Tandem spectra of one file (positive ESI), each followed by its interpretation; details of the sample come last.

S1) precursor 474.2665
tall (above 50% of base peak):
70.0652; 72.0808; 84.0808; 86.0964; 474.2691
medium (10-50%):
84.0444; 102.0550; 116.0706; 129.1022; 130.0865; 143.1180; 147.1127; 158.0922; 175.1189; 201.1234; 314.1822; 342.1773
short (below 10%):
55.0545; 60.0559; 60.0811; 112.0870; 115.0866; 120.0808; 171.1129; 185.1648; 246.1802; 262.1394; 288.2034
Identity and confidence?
Fragments with one fitting formula: 171.1129 C8H15N2O2+, 158.0922 C6H12N3O2+, 147.1127 C6H15N2O2+, 143.1180 C7H15N2O+, 130.0865 C6H12NO2+, 129.1022 C6H13N2O+, 120.0808 C8H10N+, 116.0706 C5H10NO2+, 115.0866 C5H11N2O+, 112.0870 C5H10N3+, 102.0550 C4H8NO2+, 86.0964 C5H12N+, 84.0808 C5H10N+, 84.0444 C4H6NO+, 72.0808 C4H10N+, 70.0652 C4H8N+, 60.0811 C3H10N+, 55.0545 C4H7+. Commonly read as 86.0964 (leucine or isoleucine immonium), 84.0808 (lysine or pipecolate immonium), 84.0444 (glutamate or glutamine fragment), though other structures fit. No formula scored well. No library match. RT 0.6 min.

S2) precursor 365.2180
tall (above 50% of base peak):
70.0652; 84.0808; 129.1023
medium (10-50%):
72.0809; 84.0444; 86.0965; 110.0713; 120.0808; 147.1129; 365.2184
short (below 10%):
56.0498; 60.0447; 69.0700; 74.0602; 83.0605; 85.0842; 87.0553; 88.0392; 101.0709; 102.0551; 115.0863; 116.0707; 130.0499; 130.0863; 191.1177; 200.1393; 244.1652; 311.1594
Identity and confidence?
Ranked ion formulas (unconfirmed): C18H29N4O4+, score 0.68. Top candidate: [M+H]+ of C18H28N4O4. Under C18H29N4O4+: assigned ions: 244.1652 C11H22N3O3+, 200.1393 C9H18N3O2+, 147.1129 C6H15N2O2+, 130.0863 C6H12NO2+, 129.1023 C6H13N2O+, 120.0808 C8H10N+, 116.0707 C5H10NO2+, 115.0863 C5H11N2O+, 110.0713 C5H8N3+, 102.0551 C4H8NO2+, 88.0392 C3H6NO2+, 86.0965 C5H12N+, 84.0808 C5H10N+, 84.0444 C4H6NO+, 83.0605 C4H7N2+, 74.0602 C3H8NO+, 72.0809 C4H10N+, 70.0652 C4H8N+, 60.0447 C2H6NO+, 56.0498 C3H6N+. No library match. RT 0.8 min.

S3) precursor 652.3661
tall (above 50% of base peak):
70.0652 [C4H8N+]; 86.0964 [C5H12N+]
medium (10-50%):
56.0498 [C3H6N+]; 72.0809 [C4H10N+]; 84.0445 [C4H6NO+]; 84.0808 [C5H10N+]; 102.0550 [C4H8NO2+]; 110.0713 [C5H8N3+]; 120.0809 [C8H10N+]; 129.1022 [C6H13N2O+]; 136.0758 [C8H10NO+]
short (below 10%):
55.0546 [C4H7+]; 69.0700; 74.0601 [C3H8NO+]; 83.0604; 87.0552; 91.0541 [C7H7+]; 101.0711 [C4H9N2O+]; 115.0868 [C5H11N2O+]; 116.0707 [C5H10NO2+]; 129.0656; 175.1202; 185.1648 [C10H21N2O+]; 199.1080 [C9H15N2O3+]; 213.1597 [C11H21N2O2+]; 215.1391 [C10H19N2O3+]; 227.1029 [C10H15N2O4+]; 495.7665
Identity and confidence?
Ion formula probably C30H50N7O9+. The call may need more than this one scan. RT 2.5 min.

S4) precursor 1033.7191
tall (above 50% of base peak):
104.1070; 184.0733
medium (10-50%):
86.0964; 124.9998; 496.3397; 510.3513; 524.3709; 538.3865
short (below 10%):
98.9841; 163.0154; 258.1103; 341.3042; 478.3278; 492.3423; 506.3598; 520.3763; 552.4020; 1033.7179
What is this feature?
Fragments with one fitting formula: 104.1070 C5H14NO+, 86.0964 C5H12N+. Commonly read as 104.1070 (choline), though other structures fit. No formula scored well. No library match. RT 3.1 min.

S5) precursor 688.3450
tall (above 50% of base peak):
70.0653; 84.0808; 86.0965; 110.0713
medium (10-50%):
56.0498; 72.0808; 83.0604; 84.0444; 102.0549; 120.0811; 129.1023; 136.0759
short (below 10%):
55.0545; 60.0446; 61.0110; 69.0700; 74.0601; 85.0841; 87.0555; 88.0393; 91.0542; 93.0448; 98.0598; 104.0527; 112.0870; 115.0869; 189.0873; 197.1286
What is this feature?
Fragments with one fitting formula: 136.0759 C8H10NO+, 129.1023 C6H13N2O+, 120.0811 C8H10N+, 110.0713 C5H8N3+, 102.0549 C4H8NO2+, 93.0448 C5H5N2+, 91.0542 C7H7+, 88.0393 C3H6NO2+, 86.0965 C5H12N+, 84.0808 C5H10N+, 84.0444 C4H6NO+, 83.0604 C4H7N2+, 74.0601 C3H8NO+, 72.0808 C4H10N+, 70.0653 C4H8N+, 69.0700 C5H9+, 60.0446 C2H6NO+, 56.0498 C3H6N+, 55.0545 C4H7+. Commonly read as 136.0759 (tyrosine immonium), 120.0811 (phenylalanine immonium), 110.0713 (histidine immonium), though other structures fit. No formula scored well. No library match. RT 6.1 min.

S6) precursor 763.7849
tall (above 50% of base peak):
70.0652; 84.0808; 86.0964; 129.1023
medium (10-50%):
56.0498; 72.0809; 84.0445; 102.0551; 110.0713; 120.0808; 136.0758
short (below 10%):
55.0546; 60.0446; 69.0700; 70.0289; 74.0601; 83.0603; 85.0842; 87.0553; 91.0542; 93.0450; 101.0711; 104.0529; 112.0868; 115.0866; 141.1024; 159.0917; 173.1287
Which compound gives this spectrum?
Fragments with one fitting formula: 136.0758 C8H10NO+, 129.1023 C6H13N2O+, 120.0808 C8H10N+, 112.0868 C5H10N3+, 110.0713 C5H8N3+, 102.0551 C4H8NO2+, 101.0711 C4H9N2O+, 93.0450 C5H5N2+, 91.0542 C7H7+, 87.0553 C3H7N2O+, 86.0964 C5H12N+, 84.0808 C5H10N+, 84.0445 C4H6NO+, 83.0603 C4H7N2+, 74.0601 C3H8NO+, 72.0809 C4H10N+, 70.0652 C4H8N+, 70.0289 C3H4NO+, 69.0700 C5H9+, 60.0446 C2H6NO+, 56.0498 C3H6N+, 55.0546 C4H7+. Commonly read as 136.0758 (tyrosine immonium), 120.0808 (phenylalanine immonium), 110.0713 (histidine immonium), though other structures fit. No formula scored well. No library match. RT 6.1 min.

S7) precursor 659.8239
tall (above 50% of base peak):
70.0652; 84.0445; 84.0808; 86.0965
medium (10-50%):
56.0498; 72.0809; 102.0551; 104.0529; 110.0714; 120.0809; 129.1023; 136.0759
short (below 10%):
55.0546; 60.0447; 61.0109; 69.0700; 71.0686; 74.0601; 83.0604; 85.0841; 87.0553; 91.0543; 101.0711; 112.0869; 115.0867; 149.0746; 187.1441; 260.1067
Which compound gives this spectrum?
Fragments with one fitting formula: 136.0759 C8H10NO+, 129.1023 C6H13N2O+, 120.0809 C8H10N+, 110.0714 C5H8N3+, 102.0551 C4H8NO2+, 101.0711 C4H9N2O+, 91.0543 C7H7+, 87.0553 C3H7N2O+, 86.0965 C5H12N+, 84.0808 C5H10N+, 84.0445 C4H6NO+, 83.0604 C4H7N2+, 74.0601 C3H8NO+, 72.0809 C4H10N+, 70.0652 C4H8N+, 69.0700 C5H9+, 56.0498 C3H6N+, 55.0546 C4H7+. Commonly read as 120.0809 (phenylalanine immonium), 110.0714 (histidine immonium), 86.0965 (leucine or isoleucine immonium), though other structures fit. No formula scored well. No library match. RT 6.1 min.

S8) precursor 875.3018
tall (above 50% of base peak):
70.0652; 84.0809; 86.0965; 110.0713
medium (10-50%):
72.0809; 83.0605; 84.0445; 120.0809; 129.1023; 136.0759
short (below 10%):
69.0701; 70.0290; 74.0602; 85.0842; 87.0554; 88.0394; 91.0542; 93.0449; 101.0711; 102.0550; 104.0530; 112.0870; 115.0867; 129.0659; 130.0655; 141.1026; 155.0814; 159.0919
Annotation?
Fragments with one fitting formula: 136.0759 C8H10NO+, 129.1023 C6H13N2O+, 120.0809 C8H10N+, 110.0713 C5H8N3+, 102.0550 C4H8NO2+, 101.0711 C4H9N2O+, 93.0449 C5H5N2+, 91.0542 C7H7+, 86.0965 C5H12N+, 84.0809 C5H10N+, 84.0445 C4H6NO+, 83.0605 C4H7N2+, 74.0602 C3H8NO+, 72.0809 C4H10N+, 70.0652 C4H8N+, 69.0701 C5H9+. Commonly read as 136.0759 (tyrosine immonium), 120.0809 (phenylalanine immonium), 110.0713 (histidine immonium), though other structures fit. No formula scored well. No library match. RT 6.2 min.

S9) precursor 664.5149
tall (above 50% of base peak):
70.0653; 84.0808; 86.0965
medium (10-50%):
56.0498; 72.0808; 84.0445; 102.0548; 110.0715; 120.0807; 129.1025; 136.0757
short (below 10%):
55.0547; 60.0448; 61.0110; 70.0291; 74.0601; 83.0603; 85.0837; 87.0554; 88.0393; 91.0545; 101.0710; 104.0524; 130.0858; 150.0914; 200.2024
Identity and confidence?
Fragments with one fitting formula: 136.0757 C8H10NO+, 129.1025 C6H13N2O+, 120.0807 C8H10N+, 110.0715 C5H8N3+, 102.0548 C4H8NO2+, 86.0965 C5H12N+, 84.0808 C5H10N+, 84.0445 C4H6NO+, 83.0603 C4H7N2+, 74.0601 C3H8NO+, 72.0808 C4H10N+, 70.0653 C4H8N+, 56.0498 C3H6N+. Commonly read as 120.0807 (phenylalanine immonium), 110.0715 (histidine immonium), 86.0965 (leucine or isoleucine immonium), though other structures fit. No formula scored well. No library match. RT 6.2 min.

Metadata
Organism: Mus musculus
MS platform: Q Exactive
Distance from anus: 35 cm
Time: 89 days post infection
Material: small intestine tissue
Method: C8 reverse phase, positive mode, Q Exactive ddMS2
Setting: jejunum
Treatment: Trypanosoma cruzi infection
Health: Chagas disease
Dataset: Mice GIMap Small-Intestine Positive
